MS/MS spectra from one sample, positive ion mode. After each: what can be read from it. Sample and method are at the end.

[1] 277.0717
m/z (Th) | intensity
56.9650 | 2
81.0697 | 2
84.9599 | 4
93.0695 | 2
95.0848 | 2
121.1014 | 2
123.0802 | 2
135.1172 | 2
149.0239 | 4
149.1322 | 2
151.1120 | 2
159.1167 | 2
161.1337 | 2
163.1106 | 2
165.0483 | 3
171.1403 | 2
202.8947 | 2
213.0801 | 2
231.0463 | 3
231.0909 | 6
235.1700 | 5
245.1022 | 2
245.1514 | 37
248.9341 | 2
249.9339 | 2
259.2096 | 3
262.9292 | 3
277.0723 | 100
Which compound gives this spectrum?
Not annotated. Observed at 12.5 min.

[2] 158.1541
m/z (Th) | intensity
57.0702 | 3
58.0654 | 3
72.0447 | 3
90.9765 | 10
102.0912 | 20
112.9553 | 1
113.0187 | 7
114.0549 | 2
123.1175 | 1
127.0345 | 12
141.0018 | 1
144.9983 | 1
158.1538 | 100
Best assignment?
Best ion formula, uncertain: C9H20NO+. Observed at 12.5 min.

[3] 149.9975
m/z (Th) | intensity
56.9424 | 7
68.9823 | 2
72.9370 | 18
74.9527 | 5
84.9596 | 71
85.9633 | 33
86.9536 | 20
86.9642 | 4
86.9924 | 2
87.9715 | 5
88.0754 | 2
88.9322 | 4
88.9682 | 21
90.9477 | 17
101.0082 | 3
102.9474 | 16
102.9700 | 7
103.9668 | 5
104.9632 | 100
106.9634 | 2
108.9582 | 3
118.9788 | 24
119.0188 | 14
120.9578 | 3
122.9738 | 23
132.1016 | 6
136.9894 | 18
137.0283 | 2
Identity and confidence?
Likely inorganic or metal-containing ion. Observed at 12.5 min.

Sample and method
Organism listed for the study: Mus musculus
MS platform: Q Exactive HF
Title: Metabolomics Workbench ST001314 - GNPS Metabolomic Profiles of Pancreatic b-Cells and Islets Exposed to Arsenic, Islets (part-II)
